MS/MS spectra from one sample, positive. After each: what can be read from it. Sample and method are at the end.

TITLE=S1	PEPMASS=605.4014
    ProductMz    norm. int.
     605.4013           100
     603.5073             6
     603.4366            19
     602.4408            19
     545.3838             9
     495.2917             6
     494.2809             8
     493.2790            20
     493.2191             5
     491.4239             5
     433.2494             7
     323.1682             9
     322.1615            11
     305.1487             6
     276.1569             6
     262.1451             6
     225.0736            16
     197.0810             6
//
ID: Unknown. Elutes at 10.3 min.

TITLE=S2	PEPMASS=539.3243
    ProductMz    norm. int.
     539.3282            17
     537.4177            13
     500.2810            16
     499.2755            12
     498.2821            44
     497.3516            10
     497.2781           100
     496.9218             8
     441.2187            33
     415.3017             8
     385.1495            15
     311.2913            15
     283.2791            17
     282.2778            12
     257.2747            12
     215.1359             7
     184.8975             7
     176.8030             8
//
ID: Ion C31H49NaO4P+, likely [M+Na]+ of C31H49O4P; structure open. Likely class: Organic phosphoric acids and derivatives. Another ion of the same compound would help confirm this. Elutes at 10.4 min.
Peak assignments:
- 539.3282: C31H49NaO4P+ precursor
- 497.2781: C28H43NaO4P+
- 441.2187: C24H35NaO4P+
- 415.3017: C30H39O+
- 385.1495: C20H27NaO4P+

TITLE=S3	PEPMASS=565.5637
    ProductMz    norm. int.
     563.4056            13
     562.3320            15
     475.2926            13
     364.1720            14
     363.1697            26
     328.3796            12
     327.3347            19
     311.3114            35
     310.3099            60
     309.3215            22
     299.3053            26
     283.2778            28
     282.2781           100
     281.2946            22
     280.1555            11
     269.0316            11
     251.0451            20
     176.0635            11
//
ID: Composition C36H73N2O2+; not identified further. This scan alone may not settle the call. Elutes at 10.4 min.

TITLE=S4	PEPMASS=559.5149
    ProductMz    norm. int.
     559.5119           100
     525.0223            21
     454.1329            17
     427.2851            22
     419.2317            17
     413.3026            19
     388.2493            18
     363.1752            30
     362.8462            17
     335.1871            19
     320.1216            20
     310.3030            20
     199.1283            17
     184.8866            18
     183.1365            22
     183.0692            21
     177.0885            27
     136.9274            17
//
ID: Ion formula probably C34H68N2NaO2+. Another ion of the same compound would help confirm this. Some main peaks are unassigned, so the spectrum may be mixed. Elutes at 10.4 min.

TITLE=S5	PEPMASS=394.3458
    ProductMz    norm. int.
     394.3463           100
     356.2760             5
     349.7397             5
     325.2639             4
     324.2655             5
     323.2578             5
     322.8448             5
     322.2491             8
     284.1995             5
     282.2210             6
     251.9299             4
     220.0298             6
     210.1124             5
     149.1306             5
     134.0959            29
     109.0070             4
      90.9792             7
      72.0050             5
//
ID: Ion formula probably C28H44N+. Elutes at 10.6 min.

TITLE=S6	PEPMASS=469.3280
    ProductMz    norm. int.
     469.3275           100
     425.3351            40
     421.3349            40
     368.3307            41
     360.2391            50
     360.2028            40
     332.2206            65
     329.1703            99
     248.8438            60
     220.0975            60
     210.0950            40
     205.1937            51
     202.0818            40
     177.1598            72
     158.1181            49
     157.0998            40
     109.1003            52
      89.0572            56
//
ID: Losses from the precursor: CO2 to 425.3351. By mass alone: 158.1181 C8H16NO2+. Elutes at 10.6 min.

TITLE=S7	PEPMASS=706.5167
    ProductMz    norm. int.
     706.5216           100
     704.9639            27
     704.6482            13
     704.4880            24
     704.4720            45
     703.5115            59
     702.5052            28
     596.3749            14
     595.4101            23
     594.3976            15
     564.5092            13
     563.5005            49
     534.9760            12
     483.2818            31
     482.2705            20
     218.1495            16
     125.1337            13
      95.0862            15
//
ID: By mass alone: 95.0862 C7H11+. Elutes at 10.6 min.

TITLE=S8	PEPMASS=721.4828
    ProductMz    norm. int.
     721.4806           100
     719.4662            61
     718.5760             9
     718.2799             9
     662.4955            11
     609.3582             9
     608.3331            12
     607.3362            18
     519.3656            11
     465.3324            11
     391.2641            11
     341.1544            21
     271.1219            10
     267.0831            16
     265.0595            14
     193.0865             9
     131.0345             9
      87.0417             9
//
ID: Ion formula probably C39H71NaO8P+. Another ion of the same compound would help confirm this. Elutes at 10.7 min.

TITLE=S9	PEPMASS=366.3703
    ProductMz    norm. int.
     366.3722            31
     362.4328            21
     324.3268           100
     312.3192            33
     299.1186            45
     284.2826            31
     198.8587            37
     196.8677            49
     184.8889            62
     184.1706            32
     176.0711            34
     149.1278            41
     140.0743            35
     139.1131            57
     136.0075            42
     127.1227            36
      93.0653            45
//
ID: Ion formula probably C24H48NO+. This scan alone may not settle the call. Some main peaks are unassigned, so the spectrum may be mixed. Elutes at 10.7 min.

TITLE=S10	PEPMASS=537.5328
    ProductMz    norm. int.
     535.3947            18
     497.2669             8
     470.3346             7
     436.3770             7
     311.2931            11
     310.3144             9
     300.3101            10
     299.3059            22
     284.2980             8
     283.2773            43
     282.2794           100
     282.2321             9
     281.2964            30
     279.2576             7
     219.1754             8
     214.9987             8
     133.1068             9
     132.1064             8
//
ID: Ion formula probably C34H69N2O2+. This scan alone may not settle the call. Elutes at 10.8 min.
Peak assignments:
- 311.2931: C20H39O2+
- 299.3059: C18H39N2O+
- 282.2794: C18H36NO+
- 281.2964: C18H37N2+
- 219.1754: C15H23O+
Possible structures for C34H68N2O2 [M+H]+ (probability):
- N-[2-(hexadecanoylamino)ethyl]hexadecanamide, CCCCCCCCCCCCCCCC(=O)NCCNC(=O)CCCCCCCCCCCCCCC (0.28)
- 2-hexyl-N-[2-(2-hexyldecanoylamino)ethyl]decanamide, CCCCCCCCC(CCCCCC)C(=O)NCCNC(=O)C(CCCCCC)CCCCCCCC (0.03)
- other (0.69)

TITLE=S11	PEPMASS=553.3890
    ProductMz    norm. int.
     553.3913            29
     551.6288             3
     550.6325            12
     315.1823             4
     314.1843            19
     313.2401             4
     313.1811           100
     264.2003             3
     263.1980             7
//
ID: Ion formula probably C30H58NaO5S+. Elutes at 10.9 min.
Possible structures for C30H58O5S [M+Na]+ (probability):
- Didodecyl 3,3'-sulphinylbispropionate, CCCCCCCCCCCCOC(=O)CC[S+]([O-])CCC(=O)OCCCCCCCCCCCC (0.35)
- other (0.65)

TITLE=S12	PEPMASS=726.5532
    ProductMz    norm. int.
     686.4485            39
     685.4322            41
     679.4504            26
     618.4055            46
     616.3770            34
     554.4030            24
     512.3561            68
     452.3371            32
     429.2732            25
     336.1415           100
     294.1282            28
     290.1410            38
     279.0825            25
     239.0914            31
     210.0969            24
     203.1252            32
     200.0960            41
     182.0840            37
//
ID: Ion formula probably C41H76NO9+. This scan alone may not settle the call. Elutes at 11.0 min.
Peak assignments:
- 554.4030: C31H56NO7+
- 512.3561: C28H50NO7+
- 452.3371: C26H46NO5+
- 336.1415: C17H22NO6+
- 239.0914: C12H15O5+
- 210.0969: C7H16NO6+

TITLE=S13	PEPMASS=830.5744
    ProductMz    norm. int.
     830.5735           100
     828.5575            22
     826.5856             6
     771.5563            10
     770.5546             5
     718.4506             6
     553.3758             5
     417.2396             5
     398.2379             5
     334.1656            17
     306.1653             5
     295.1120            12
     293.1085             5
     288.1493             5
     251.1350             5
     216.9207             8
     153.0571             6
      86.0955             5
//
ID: Losses from the precursor: C2H4O2 to 770.5546. By mass alone: 86.0955 C5H12N+. Possible markers: 86.0955 (leucine or isoleucine immonium). Elutes at 11.0 min.

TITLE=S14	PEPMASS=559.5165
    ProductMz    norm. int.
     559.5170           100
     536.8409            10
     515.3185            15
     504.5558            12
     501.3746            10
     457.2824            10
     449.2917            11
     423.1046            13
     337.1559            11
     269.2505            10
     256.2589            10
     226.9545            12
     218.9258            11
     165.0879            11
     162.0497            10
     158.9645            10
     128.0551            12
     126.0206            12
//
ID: Ion formula probably C34H68N2NaO2+. Another ion of the same compound would help confirm this. Elutes at 11.1 min.

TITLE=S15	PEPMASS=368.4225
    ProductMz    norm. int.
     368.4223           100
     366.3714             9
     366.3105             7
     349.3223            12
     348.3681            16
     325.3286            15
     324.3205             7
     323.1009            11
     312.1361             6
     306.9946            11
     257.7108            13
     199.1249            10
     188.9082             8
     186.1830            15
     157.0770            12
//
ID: Ion formula probably C25H54N+. This scan alone may not settle the call. Some main peaks are unassigned, so the spectrum may be mixed. Elutes at 11.1 min.

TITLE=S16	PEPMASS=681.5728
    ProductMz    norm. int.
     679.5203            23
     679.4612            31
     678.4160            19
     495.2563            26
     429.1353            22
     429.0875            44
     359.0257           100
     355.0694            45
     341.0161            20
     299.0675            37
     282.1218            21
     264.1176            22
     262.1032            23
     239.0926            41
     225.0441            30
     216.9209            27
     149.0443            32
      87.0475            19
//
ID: Likely siloxane background ion. This scan alone may not settle the call. Elutes at 11.4 min.

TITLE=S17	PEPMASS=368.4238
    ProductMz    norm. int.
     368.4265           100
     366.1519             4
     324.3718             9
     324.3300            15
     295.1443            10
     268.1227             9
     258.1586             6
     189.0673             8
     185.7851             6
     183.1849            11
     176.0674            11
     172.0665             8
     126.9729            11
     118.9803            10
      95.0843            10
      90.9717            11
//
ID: Composition C25H54N+; not identified further. This scan alone may not settle the call. Elutes at 11.6 min.

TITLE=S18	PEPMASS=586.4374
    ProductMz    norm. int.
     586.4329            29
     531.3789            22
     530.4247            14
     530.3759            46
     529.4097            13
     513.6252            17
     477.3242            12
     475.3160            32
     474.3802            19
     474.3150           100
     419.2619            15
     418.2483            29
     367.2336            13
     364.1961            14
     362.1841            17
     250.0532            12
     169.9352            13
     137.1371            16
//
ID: Ion formula probably C38H56N3O2+. This scan alone may not settle the call. Elutes at 11.8 min.

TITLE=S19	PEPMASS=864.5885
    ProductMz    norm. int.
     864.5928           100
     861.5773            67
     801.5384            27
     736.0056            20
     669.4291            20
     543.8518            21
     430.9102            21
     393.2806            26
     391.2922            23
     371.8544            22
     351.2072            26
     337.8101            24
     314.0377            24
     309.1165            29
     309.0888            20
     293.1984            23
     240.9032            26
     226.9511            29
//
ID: Unknown. Elutes at 11.9 min.

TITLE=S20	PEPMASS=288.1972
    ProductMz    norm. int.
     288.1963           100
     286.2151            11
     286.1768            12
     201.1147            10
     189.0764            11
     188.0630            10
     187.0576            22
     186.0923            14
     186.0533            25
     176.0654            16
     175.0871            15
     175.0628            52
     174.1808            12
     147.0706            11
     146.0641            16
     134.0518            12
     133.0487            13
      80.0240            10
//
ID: Ion formula probably C18H26NO2+. Elutes at 11.9 min.

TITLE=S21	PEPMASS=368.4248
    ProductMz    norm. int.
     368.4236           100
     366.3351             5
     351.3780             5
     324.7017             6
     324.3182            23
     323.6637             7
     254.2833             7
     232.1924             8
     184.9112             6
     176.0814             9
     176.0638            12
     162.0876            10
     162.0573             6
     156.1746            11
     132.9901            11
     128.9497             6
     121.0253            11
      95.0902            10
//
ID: Ion formula probably C25H54N+. This scan alone may not settle the call. Elutes at 12.2 min.

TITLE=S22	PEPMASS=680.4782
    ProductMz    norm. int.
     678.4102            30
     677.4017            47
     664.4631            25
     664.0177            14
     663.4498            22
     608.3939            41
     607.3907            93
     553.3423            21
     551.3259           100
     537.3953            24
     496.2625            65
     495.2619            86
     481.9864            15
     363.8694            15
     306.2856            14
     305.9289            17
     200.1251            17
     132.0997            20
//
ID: Ion formula probably C42H67NO4P+. Elutes at 12.9 min.
Peak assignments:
- 663.4498: C42H64O4P+
- 607.3907: C38H56O4P+
- 553.3423: C34H50O4P+
- 551.3259: C34H48O4P+
- 496.2625: C29H39NO4P+
- 495.2619: C30H40O4P+

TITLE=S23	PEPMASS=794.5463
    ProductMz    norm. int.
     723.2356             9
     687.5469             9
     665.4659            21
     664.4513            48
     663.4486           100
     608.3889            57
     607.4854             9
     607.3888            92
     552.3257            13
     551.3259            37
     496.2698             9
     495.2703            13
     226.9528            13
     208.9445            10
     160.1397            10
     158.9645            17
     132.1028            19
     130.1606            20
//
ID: By mass alone: 132.1028 C6H14NO2+. Elutes at 13.0 min.

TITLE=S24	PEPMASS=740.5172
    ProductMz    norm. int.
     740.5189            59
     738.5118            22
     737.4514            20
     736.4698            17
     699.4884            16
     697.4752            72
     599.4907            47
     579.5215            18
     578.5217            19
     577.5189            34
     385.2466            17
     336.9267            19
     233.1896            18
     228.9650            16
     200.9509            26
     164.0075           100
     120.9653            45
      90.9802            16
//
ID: Ion C39H76NNaO8P+, likely [M+Na]+ of C39H76NO8P; structure open. Elutes at 13.2 min.
Peak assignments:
- 697.4752: C37H71NaO8P+
- 233.1896: C16H25O+
- 164.0075: C2H8NNaO4P+

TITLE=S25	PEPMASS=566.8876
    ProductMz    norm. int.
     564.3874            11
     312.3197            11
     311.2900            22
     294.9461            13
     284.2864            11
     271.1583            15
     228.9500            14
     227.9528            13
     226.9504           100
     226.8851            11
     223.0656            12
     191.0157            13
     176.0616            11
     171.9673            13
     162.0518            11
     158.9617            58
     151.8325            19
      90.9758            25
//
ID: Likely inorganic or metal-containing ion. This scan alone may not settle the call. Elutes at 13.2 min.

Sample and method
Study organism: Homo sapiens
Mass spectrometer: maXis
Preparation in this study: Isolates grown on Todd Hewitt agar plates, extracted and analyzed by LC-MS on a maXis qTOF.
Medium: Todd Hewitt agar
Material: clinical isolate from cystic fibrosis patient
Data set: CF Strains Todd Hewitt Agar
Accession: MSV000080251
